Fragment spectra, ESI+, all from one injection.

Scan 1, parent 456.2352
57.0338,50 <C3H5O+>
57.0702,171 <C4H9+>
60.0446,564 <C2H6NO+>
67.0543,80 <C5H7+>
69.0700,113 <C5H9+>
71.0856,251 <C5H11+>
81.0699,178 <C6H9+>
83.0855,104 <C6H11+>
84.0808,290 <C5H10N+>
85.1012,85 <C6H13+>
93.0699,55 <C7H9+>
95.0855,197 <C7H11+>
97.1012,60 <C7H13+>
107.0856,59 <C8H11+>
109.1011,108 <C8H13+>
119.0855,80 <C9H11+>
121.1011,53
123.1168,67 <C9H15+>
133.1012,43 <C10H13+>
142.0475,78 <C4H9NNaO3+>
175.1234,68
176.1265,81
177.0888,44 <C9H14NaO2+>
184.1331,77 <C10H18NO2+>
202.1438,411 <C10H20NO3+>
210.0374,105 <C7H9NNaO5+>
266.1108,47
280.2634,184
298.2739,226
313.2738,162
314.2770,874
315.2798,173
412.2082,58 <C22H31NNaO5+ (loss of C2H4O)>
438.2242,106 <C24H33NNaO5+ (loss of H2O)>
439.2848,45
456.2350,999 <C24H35NNaO6+ precursor>
-> Likely formula C24H35NO6 ([M+Na]+, ion C24H35NNaO6+). This scan alone may not settle the call. tR 6.3 min.

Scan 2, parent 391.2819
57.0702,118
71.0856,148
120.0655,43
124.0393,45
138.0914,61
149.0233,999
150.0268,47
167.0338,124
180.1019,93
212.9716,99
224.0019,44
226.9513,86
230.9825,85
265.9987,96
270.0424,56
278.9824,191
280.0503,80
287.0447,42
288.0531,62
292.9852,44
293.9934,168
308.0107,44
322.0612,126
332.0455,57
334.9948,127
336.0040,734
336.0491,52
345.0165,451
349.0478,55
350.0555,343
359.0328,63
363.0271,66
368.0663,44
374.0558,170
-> Small ions: 138.0914 C8H12NO+, 71.0856 C5H11+, 57.0702 C4H9+. tR 5.0 min.

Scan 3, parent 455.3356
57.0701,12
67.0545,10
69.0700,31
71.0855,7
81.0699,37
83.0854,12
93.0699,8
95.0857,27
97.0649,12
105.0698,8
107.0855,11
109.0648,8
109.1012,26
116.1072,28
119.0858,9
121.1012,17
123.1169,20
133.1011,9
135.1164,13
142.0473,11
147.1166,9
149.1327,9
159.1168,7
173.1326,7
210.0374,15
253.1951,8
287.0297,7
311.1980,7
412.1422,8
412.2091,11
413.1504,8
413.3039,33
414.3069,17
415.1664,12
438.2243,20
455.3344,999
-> Small ions: 173.1326 C13H17+, 159.1168 C12H15+, 149.1327 C11H17+, 147.1166 C11H15+, 135.1164 C10H15+, 133.1011 C10H13+, 123.1169 C9H15+, 119.0858 C9H11+, 116.1072 C6H14NO+, 109.1012 C8H13+, 109.0648 C7H9O+, 107.0855 C8H11+, 105.0698 C8H9+, 97.0649 C6H9O+, 95.0857 C7H11+, 93.0699 C7H9+, 83.0854 C6H11+, 81.0699 C6H9+, 71.0855 C5H11+, 69.0700 C5H9+, 67.0545 C5H7+, 57.0701 C4H9+. tR 8.2 min.

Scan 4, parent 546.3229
57.0702,216 <C4H9+>
69.0700,92 <C5H9+>
71.0856,444 <C5H11+>
81.0700,44 <C6H9+>
83.0855,44 <C6H11+>
85.1012,253 <C6H13+>
87.0441,110 <C4H7O2+>
89.0597,999
93.0699,56 <C7H9+>
95.0855,50 <C7H11+>
107.0492,366 <C7H7O+>
107.0855,51 <C8H11+>
109.1013,47 <C8H13+>
119.0856,77 <C9H11+>
121.0648,322 <C8H9O+>
130.0864,48 <C6H12NO2+>
133.0860,663
134.0448,104 <C4H8NO4+>
147.0804,93 <C10H11O+>
147.1169,57 <C11H15+>
165.0911,204 <C10H13O2+>
171.1169,45 <C13H15+>
175.1483,44 <C13H19+>
177.1123,199
184.0735,89
185.1327,49 <C14H17+>
209.1167,94 <C12H17O3+>
247.2057,245 <C17H27O+>
255.1747,360 <C18H23O+>
291.2320,306 <C19H31O2+>
335.2596,57
350.1538,113
403.2324,196
529.2979,49
529.3723,194
546.3225,167 <C34H44NO5+ precursor>
-> Tentative composition C34H44NO5+. tR 7.0 min.

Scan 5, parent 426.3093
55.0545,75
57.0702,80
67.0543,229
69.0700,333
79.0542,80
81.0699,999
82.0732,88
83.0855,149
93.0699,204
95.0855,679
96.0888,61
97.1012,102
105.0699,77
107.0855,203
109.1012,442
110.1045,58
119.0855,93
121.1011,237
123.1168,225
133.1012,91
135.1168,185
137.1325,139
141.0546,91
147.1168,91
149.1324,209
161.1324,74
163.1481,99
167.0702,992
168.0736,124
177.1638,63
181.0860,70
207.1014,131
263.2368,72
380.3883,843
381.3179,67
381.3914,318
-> Small ions: 163.1481 C12H19+, 161.1324 C12H17+, 149.1324 C11H17+, 147.1168 C11H15+, 141.0546 C7H9O3+, 137.1325 C10H17+, 135.1168 C10H15+, 133.1012 C10H13+, 123.1168 C9H15+, 119.0855 C9H11+, 109.1012 C8H13+, 107.0855 C8H11+, 105.0699 C8H9+, 97.1012 C7H13+, 95.0855 C7H11+, 93.0699 C7H9+, 83.0855 C6H11+, 81.0699 C6H9+, 79.0542 C6H7+, 69.0700 C5H9+, 67.0543 C5H7+, 57.0702 C4H9+, 55.0545 C4H7+. tR 9.1 min.

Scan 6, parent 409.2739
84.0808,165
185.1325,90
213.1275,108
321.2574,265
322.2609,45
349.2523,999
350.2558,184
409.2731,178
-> Precursor loses C2H4O2 to 349.2523. Small ions: 84.0808 C5H10N+. tR 6.2 min.

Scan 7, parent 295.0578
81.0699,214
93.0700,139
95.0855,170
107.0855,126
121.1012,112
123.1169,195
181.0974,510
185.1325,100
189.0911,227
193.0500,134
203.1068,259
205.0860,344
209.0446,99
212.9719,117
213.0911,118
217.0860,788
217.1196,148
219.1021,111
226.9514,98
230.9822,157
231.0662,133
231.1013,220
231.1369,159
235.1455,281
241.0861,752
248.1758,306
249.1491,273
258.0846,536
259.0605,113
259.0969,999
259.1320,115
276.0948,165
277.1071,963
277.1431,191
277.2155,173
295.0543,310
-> Small ions: 107.0855 C8H11+, 95.0855 C7H11+, 93.0700 C7H9+, 81.0699 C6H9+. tR 3.8 min.

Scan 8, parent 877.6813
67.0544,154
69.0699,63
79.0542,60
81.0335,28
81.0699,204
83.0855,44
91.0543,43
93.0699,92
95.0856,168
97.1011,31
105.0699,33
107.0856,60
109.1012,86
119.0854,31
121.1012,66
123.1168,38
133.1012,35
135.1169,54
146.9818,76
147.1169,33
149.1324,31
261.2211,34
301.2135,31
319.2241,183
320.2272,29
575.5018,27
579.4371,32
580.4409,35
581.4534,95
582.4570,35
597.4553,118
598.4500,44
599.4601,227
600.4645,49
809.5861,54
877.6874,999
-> Small ions: 149.1324 C11H17+, 147.1169 C11H15+, 135.1169 C10H15+, 133.1012 C10H13+, 123.1168 C9H15+, 119.0854 C9H11+, 109.1012 C8H13+, 107.0856 C8H11+, 105.0699 C8H9+, 97.1011 C7H13+, 95.0856 C7H11+, 93.0699 C7H9+, 91.0543 C7H7+, 83.0855 C6H11+, 81.0699 C6H9+, 81.0335 C5H5O+, 79.0542 C6H7+, 69.0699 C5H9+, 67.0544 C5H7+. tR 12.1 min.

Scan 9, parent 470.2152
69.0707,14 <C5H9+>
71.0500,14 <C4H7O+>
81.0700,20 <C6H9+>
83.0855,15 <C6H11+>
95.0856,17 <C7H11+>
97.0649,22 <C6H9O+>
107.0856,15 <C8H11+>
109.0649,19 <C7H9O+>
109.1012,14 <C8H13+>
111.0805,19 <C7H11O+>
121.1011,15
173.0960,12 <C12H13O+>
187.0752,19 <C12H11O2+>
189.0911,14 <C12H13O2+>
248.0896,27 <C11H15NNaO4+>
279.1388,16 <C19H19O2+ (loss of C5H14NNaO5)>
325.1786,17
335.2195,25
351.1558,16 <C20H24NaO4+ (loss of C4H9NO3)>
368.1464,22 <C19H23NNaO5+ (loss of C5H10O2)>
369.1678,14 <C20H26NaO5+ (loss of C4H7NO2)>
412.1730,23 <C21H27NNaO6+ (loss of C3H6O)>
426.1886,287 <C22H29NNaO6+ (loss of C2H4O)>
427.1923,43
451.2475,16
452.2021,36
453.2715,14
470.2141,999 <C24H33NNaO7+ precursor>
-> Tentative composition C24H33NNaO7+. This scan alone may not settle the call. tR 4.5 min.

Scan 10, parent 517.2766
151.0728,10 <C7H12NaO2+>
163.0727,19 <C8H12NaO2+>
165.0881,15 <C8H14NaO2+>
195.0989,14 <C9H16NaO3+>
196.0977,9
198.1126,22
229.0864,5 <C14H13O3+>
255.0653,19 <C15H11O4+>
273.0757,104 <C15H13O5+>
274.0786,10
303.0496,5
303.0859,6
305.1014,12 <C16H17O6+>
467.1681,14
473.1035,5
485.1798,7
499.2664,31 <C27H40NaO7+ (loss of H2O)>
500.2688,6
517.2770,999 <C27H42NaO8+ precursor>
-> Tentative composition C27H42NaO8+. tR 3.6 min.

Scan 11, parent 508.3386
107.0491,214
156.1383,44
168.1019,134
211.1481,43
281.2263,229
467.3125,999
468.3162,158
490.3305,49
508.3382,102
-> Tentative formulas, best first: C25H51NO7P+ 0.62; C27H46N3O6+ 0.16. Assuming C25H51NO7P+: fragments: 490.3305 C25H49NO6P+, 467.3125 C23H48O7P+, 211.1481 C16H19+, 168.1019 C9H14NO2+, 156.1383 C9H18NO+, 107.0491 C7H7O+. tR 7.3 min.

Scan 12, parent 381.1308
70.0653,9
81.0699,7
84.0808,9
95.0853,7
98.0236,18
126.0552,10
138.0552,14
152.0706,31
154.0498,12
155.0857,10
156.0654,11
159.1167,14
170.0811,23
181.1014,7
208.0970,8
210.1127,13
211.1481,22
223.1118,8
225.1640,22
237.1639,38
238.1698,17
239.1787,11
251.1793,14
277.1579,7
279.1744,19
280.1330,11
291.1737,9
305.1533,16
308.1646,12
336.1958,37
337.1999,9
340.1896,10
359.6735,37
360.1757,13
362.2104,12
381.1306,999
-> Small ions: 170.0811 C8H12NO3+, 159.1167 C12H15+, 156.0654 C7H10NO3+, 155.0857 C12H11+, 154.0498 C7H8NO3+, 152.0706 C8H10NO2+, 138.0552 C7H8NO2+, 126.0552 C6H8NO2+, 98.0236 C4H4NO2+, 95.0853 C7H11+, 84.0808 C5H10N+, 81.0699 C6H9+, 70.0653 C4H8N+. tR 6.0 min.

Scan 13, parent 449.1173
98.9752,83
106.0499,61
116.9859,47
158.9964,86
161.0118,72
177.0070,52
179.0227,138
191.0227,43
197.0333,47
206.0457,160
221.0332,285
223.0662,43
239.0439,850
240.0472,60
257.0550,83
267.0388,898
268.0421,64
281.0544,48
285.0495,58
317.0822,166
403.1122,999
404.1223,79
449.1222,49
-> Precursor loses CH2O2 to 403.1122. Small ions: 106.0499 C3H8NO3+. tR 0.3 min.

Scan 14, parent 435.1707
257.0693,16
258.0923,22 <C18H12NO+ (loss of C10H11NO2)>
270.0641,10
299.1184,13 <C20H15N2O+ (loss of C8H8O2)>
300.1017,11 <C20H14NO2+ (loss of C8H9NO)>
322.1111,17
323.1193,10
324.1020,71 <C22H14NO2+ (loss of C6H9NO)>
351.1487,12 <C24H19N2O+ (loss of C4H4O2)>
355.1059,10
361.0978,14 <C24H13N2O2+ (loss of C4H10O)>
364.1697,35 <C26H22NO+ (loss of C2HNO2)>
365.1659,10 <C25H21N2O+ (loss of C3H2O2)>
375.1231,19
376.1337,37 <C26H18NO2+ (loss of C2H5NO)>
378.0992,19
388.1218,12
389.1250,9
389.1702,14
391.1804,22 <C27H23N2O+ (loss of CO2)>
392.1649,20 <C27H22NO2+ (loss of HNCO)>
407.1756,20 <C27H23N2O2+ (loss of CO)>
417.1598,218 <C28H21N2O2+ (loss of H2O)>
418.1471,46
435.1699,999 <C28H23N2O3+ precursor>
-> Likely formula C28H22N2O3 ([M+H]+, ion C28H23N2O3+). tR 3.1 min.

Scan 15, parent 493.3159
67.0544,68 <C5H7+>
81.0699,98 <C6H9+>
85.0648,382 <C5H9O+>
95.0855,90 <C7H11+>
109.1012,75 <C8H13+>
113.0597,273 <C6H9O2+>
123.0805,99 <C8H11O+>
125.0960,66 <C8H13O+>
135.0807,63 <C9H11O+>
137.0960,72 <C9H13O+>
159.0802,77 <C11H11O+>
159.1171,68 <C12H15+>
171.1169,188 <C13H15+>
213.1273,103 <C15H17O+>
217.1582,70 <C15H21O+>
225.1637,102 <C17H21+>
265.1585,62 <C19H21O+>
277.1947,201
283.1699,92
295.2040,111
297.1847,193
301.2148,84
309.2210,367
313.2169,125 <C21H29O2+ (loss of C7H16O5)>
315.1951,160 <C20H27O3+ (loss of C8H18O4)>
327.2315,376 <C22H31O2+ (loss of C6H14O5)>
337.2165,73
389.2474,127 <C27H33O2+ (loss of CH12O5)>
407.2582,69 <C27H35O3+ (loss of CH10O4)>
413.2679,75 <C26H37O4+ (loss of C2H8O3)>
421.2743,282 <C28H37O3+ (loss of H8O4)>
425.2669,62
439.2841,244 <C28H39O4+ (loss of 3 H2O)>
457.2973,194
475.3072,317
493.3176,999 <C28H45O7+ precursor>
-> Tentative composition C28H45O7+. tR 5.0 min.

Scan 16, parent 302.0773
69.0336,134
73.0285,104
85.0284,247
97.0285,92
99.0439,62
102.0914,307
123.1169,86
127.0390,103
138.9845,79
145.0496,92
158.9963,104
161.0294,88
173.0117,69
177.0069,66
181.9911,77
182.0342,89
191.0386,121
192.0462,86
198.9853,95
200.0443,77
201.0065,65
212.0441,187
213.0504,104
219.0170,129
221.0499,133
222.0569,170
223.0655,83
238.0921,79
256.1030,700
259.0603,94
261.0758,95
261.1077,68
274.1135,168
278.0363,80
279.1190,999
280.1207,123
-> Small ions: 145.0496 C6H9O4+, 127.0390 C6H7O3+, 123.1169 C9H15+, 102.0914 C5H12NO+, 99.0439 C5H7O2+, 97.0285 C5H5O2+, 85.0284 C4H5O2+, 73.0285 C3H5O2+, 69.0336 C4H5O+. tR 0.3 min.

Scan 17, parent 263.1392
57.0702,49 <C4H9+>
67.0544,114 <C5H7+ (loss of C9H12N2O3)>
69.0701,46 <C5H9+ (loss of C9H10N2O3)>
70.0652,105 <C4H8N+ (loss of C10H11NO3)>
79.0542,41 <C6H7+ (loss of C8H12N2O3)>
81.0699,246 <C6H9+ (loss of C8H10N2O3)>
83.0855,44 <C6H11+ (loss of C8H8N2O3)>
93.0701,54 <C7H9+ (loss of C7H10N2O3)>
95.0493,47 <C6H7O+ (loss of C8H12N2O2)>
95.0855,232 <C7H11+ (loss of C7H8N2O3)>
105.0700,48 <C8H9+ (loss of C6H10N2O3)>
107.0855,60 <C8H11+ (loss of C6H8N2O3)>
109.1012,144 <C8H13+ (loss of C6H6N2O3)>
116.0707,999 <C5H10NO2+ (loss of C9H9NO)>
119.0857,61 <C9H11+ (loss of C5H8N2O3)>
120.0808,843 <C8H10N+ (loss of C6H9NO3)>
121.1013,61
123.1170,88 <C9H15+ (loss of C5H4N2O3)>
124.0393,85 <C6H6NO2+ (loss of C8H13NO)>
133.1012,102 <C10H13+ (loss of C4H6N2O3)>
135.1169,52 <C10H15+ (loss of C4H4N2O3)>
147.1168,96 <C11H15+ (loss of C3H4N2O3)>
149.1326,52 <C11H17+ (loss of C3H2N2O3)>
151.0753,57 <C9H11O2+ (loss of C5H8N2O)>
161.1325,55 <C12H17+ (loss of C2H2N2O3)>
175.1481,44 <C13H19+ (loss of CN2O3)>
203.1067,43 <C13H15O2+ (loss of CH4N2O)>
217.0869,51 <C13H13O3+ (loss of CH6N2)>
234.1238,119
245.0805,73
245.1534,56
245.2263,217
263.1381,176 <C14H19N2O3+ precursor>
-> Tentative composition C14H19N2O3+. Class: Carboxylic acids and derivatives. tR 2.3 min.

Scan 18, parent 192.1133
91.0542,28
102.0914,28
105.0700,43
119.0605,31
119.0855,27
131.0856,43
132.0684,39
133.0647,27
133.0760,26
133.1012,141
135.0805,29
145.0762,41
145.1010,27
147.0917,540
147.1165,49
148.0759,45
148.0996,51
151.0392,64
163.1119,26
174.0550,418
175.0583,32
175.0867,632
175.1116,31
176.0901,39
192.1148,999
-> Precursor loses NH3 to 175.0867, CH3NO to 147.0917. Small ions: 147.1165 C11H15+, 147.0917 C9H11N2+, 145.0762 C9H9N2+, 133.1012 C10H13+, 131.0856 C10H11+, 105.0700 C8H9+. tR 3.1 min.

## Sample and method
Source: Alternaria
Instrument: Q Exactive
Extract: ethyl acetate
Material: fungal culture extract
Method: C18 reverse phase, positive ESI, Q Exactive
Time: 3 weeks
Title: Chemical and Genetic Fungal Diversity
Keywords: LCMS, ALTERNARIA
